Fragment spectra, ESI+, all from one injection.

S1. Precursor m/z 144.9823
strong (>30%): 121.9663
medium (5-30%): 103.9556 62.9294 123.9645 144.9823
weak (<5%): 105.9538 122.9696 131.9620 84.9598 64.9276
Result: Likely inorganic or metal-containing ion. RT = 241 s

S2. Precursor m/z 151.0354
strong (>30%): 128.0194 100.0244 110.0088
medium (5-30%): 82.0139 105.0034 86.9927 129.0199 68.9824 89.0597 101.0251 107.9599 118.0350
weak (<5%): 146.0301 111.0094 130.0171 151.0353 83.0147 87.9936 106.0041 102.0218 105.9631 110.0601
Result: Reads as magnesium adduct ion (MgC5H7N2O2+). RT = 251 s

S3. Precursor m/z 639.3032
strong (>30%): 301.1547 [C17H21N2O3+]
medium (5-30%): 431.1815 [C22H27N2O7+] 302.1578 413.1706 [C22H25N2O6+] 273.1598 [C16H21N2O2+] 91.8905 432.1852
weak (<5%): 288.1447 [C13H22NO6+] 124.0758 [C7H10NO+] 371.1613 [C20H23N2O5+] 142.9390 536.4061 209.1290 166.0865 219.0224 172.8126 282.1318 270.7567 193.0222 141.1345 229.1615 204.2206
Result: Ion formula probably C33H43N4O9+. Another ion of the same compound would help confirm this. RT = 248 s

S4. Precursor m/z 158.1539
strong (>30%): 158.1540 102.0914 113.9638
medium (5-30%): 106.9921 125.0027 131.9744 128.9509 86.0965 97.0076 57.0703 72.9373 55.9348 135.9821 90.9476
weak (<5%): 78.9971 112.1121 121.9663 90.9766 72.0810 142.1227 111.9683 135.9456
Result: The ion is C9H20NO+. RT = 256 s

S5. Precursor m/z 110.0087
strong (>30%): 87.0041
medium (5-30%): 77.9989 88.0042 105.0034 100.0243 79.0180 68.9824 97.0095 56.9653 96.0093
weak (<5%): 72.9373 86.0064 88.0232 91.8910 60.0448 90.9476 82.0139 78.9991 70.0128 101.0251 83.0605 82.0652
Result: Reads as magnesium adduct ion (MgC3H4NO2+). RT = 240 s

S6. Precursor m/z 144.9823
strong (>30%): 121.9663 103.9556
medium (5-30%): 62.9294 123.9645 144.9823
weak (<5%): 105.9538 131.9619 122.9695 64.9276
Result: Likely inorganic or metal-containing ion. RT = 262 s

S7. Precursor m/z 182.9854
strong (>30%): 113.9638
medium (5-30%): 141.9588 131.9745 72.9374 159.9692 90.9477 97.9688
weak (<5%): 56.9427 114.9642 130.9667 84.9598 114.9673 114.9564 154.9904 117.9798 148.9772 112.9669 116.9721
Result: Likely inorganic or metal-containing ion. RT = 254 s

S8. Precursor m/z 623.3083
strong (>30%): 299.1391 [C17H19N2O3+] 468.2130 [C25H30N3O6+] 138.0917 [C8H12NO+]
medium (5-30%): 301.1550 [C17H21N2O3+] 469.2166 148.0759 [C9H10NO+] 408.1922 [C23H26N3O4+] 300.1425 343.1655 [C19H23N2O4+] 91.8910 182.0816 [C9H12NO3+] 273.1602 [C16H21N2O2+] 166.0868 [C9H12NO2+] 164.0706 [C9H10NO2+] 287.1391 [C16H19N2O3+] 318.1344 [C17H20NO5+] 349.1768 [C18H25N2O5+] 289.1532 124.0759 [C7H10NO+] 164.9206 271.1441 [C16H19N2O2+] 480.2129 [C26H30N3O6+]
Result: Likely formula C33H42N4O8 ([M+H]+, ion C33H43N4O8+). This scan alone may not settle the call. RT = 248 s

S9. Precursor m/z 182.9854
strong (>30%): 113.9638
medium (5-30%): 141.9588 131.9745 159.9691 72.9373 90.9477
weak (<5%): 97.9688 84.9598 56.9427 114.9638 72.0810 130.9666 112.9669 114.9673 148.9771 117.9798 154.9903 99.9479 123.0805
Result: Likely inorganic or metal-containing ion. RT = 231 s

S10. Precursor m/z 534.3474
strong (>30%): 383.3305 401.3410 85.0284 [C4H5O2+] 109.1013 [C8H13+]
medium (5-30%): 384.3339 365.3209 201.1641 [C15H21+] 215.1793 [C16H23+] 107.0856 [C8H11+] 135.1170 [C10H15+] 255.2102 [C19H27+] 81.0699 [C6H9+] 95.0855 [C7H11+] 149.1325 [C11H17+] 283.2420 [C21H31+] 121.1013 [C9H13+] 203.1795 [C15H23+] 67.0546 [C5H7+] 147.1169 [C11H15+] 161.1329 [C12H17+] 175.1486 [C13H19+] 85.0648 [C5H9O+]
Result: Likely formula C27H48O7S ([M+NH4]+, ion C27H52NO7S+). This scan alone may not settle the call. RT = 263 s

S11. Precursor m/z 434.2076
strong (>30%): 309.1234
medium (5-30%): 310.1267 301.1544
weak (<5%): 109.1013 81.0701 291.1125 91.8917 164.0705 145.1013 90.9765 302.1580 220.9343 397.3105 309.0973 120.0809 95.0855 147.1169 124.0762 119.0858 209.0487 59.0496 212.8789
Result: Ranked ion formulas (unconfirmed): C25H28N3O4+, score 0.31. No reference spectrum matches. RT = 247 s

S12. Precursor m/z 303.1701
strong (>30%): 180.1021 [C10H14NO2+] 90.9767 303.1701 [precursor] 243.1491 [C15H19N2O+ (C2H4O2 lost)] 124.0759 [C7H10NO+]
medium (5-30%): 287.1392 [C16H19N2O3+ (CH4 lost)] 245.1286 [C14H17N2O2+ (C3H6O lost)] 181.1055 244.1529
weak (<5%): 121.1014 [C9H13+] 91.8918 166.0865 [C9H12NO2+] 86.0965 [C5H12N+] 236.9074 138.0914 127.0754 230.1428 113.0597 148.0761 97.0649 120.0812 129.0541
Result: Likely formula C17H22N2O3 ([M+H]+, ion C17H23N2O3+). RT = 244 s.
Possible structures for C17H22N2O3 [M+H]+ (probability): CCC1=C(C)C(=O)NC1=Cc1[nH]c(C)c(CCC(=O)O)c1C: 28%; none of these: 72%

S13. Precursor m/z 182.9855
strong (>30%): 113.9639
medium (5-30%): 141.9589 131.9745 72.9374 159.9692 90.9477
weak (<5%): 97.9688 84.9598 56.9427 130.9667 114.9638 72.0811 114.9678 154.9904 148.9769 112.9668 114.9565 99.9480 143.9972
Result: Likely inorganic or metal-containing ion. RT = 243 s

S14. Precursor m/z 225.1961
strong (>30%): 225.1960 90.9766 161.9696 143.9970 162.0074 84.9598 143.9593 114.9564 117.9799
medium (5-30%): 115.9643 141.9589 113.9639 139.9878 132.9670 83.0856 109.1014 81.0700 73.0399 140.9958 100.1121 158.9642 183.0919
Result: Ion formula probably C13H25N2O+. The call may need more than this one scan. Much of the strong signal is not assigned to this ion. RT = 259 s

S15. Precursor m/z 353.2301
strong (>30%): 353.2297 [precursor]
medium (5-30%): 185.1327 [C14H17+] 308.8999 151.0964 [C6H15O4+] 199.1485 [C15H19+] 107.0858 [C8H11+] 93.0700 [C7H9+] 81.0700 [C6H9+] 123.0806 [C8H11O+] 147.1168 [C11H15+] 213.1634 [C16H21+]
weak (<5%): 173.1332 [C13H17+] 95.0856 [C7H11+] 178.8992 109.0650 [C7H9O+] 258.8627 130.0657 179.1550 119.0859 [C9H11+] 223.9321 333.2988 90.8852
Result: Ion formula probably C18H34NaO5+. This scan alone may not settle the call. RT = 257 s

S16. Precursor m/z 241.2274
strong (>30%): 241.2273 [precursor] 73.0399 [C2H5N2O+]
medium (5-30%): 198.2220 [C13H28N+ (HNCO lost)] 159.9691 83.0856 [C6H11+] 69.0701 [C5H9+] 97.1012 [C7H13+] 61.0400
weak (<5%): 131.9744 199.2253 115.9794 177.9801 111.1168 [C8H15+] 57.0703 [C4H9+] 90.9766 55.0546 109.1012 226.0807 107.0854 91.8902 81.0700 154.1189
Result: Likely formula C14H28N2O ([M+H]+, ion C14H29N2O+). RT = 263 s.
Possible structures for C14H28N2O [M+H]+ (probability): 5,5-dipentyl-1,3-diazinan-2-one, CCCCCC1(CCCCC)CNC(=O)NC1: 8%; 4-undecylimidazolidin-2-one, CCCCCCCCCCCC1CNC(=O)N1: 8%; none of these: 84%

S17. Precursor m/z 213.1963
strong (>30%): 213.1962 [precursor] 73.0398 [C2H5N2O+] 95.0856 [C7H11+]
medium (5-30%): 161.1324 156.1747 [C10H22N+ (C2H3NO lost)] 170.1903 [C11H24N+ (HNCO lost)] 81.0700 [C6H9+] 97.1013 [C7H13+] 69.0701 [C5H9+] 83.0856 [C6H11+] 88.0757 [C4H10NO+] 109.1013 [C8H13+] 97.0648 [C6H9O+] 85.0648 [C5H9O+] 67.0545 [C5H7+] 195.1384 93.0699 [C7H9+] 133.1014 91.8920 119.0856 135.1171 [C10H15+ (C2H10N2O lost)] 61.0401
Result: Likely formula C12H24N2O ([M+H]+, ion C12H25N2O+). RT = 229 s.
Possible structures for C12H24N2O [M+H]+ (probability): C=CCCCCCCCCCNC(N)=O (in silico): 20%; none of these: 80%

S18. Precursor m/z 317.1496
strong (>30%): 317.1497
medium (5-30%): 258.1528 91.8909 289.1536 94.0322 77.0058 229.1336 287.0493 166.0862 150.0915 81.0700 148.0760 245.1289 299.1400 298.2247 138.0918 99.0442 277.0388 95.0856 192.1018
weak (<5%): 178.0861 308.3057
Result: The ion is C17H21N2O4+. This scan alone may not settle the call. RT = 238 s

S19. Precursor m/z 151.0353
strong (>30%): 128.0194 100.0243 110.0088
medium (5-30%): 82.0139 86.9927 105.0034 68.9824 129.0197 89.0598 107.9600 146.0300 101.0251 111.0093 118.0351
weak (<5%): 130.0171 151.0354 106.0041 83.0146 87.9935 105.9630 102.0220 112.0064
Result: Reads as magnesium adduct ion (MgC5H7N2O2+). RT = 262 s

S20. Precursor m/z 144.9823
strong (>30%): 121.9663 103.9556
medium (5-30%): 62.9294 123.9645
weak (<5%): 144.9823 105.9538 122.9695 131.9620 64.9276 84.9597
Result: Likely inorganic or metal-containing ion. RT = 251 s

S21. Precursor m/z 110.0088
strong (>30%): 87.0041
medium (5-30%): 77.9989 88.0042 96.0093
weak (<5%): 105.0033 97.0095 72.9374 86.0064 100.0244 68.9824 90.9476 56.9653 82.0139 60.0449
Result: Reads as magnesium adduct ion (MgC3H4NO2+). RT = 267 s

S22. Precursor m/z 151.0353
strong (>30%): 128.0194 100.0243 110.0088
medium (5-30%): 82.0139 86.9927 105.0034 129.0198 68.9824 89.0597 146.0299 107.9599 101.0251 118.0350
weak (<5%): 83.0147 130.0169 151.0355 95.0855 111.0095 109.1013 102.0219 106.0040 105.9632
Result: Reads as magnesium adduct ion (MgC5H7N2O2+). RT = 240 s

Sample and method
Organism: Homo sapiens
Acquired on: Q Exactive
Preparation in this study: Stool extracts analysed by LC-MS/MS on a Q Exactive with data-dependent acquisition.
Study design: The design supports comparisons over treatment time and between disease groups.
This injection: time: week 1; clinical group: ulcerative colitis; material: feces
Study: Untargeted Metabolomics Samples UCSD
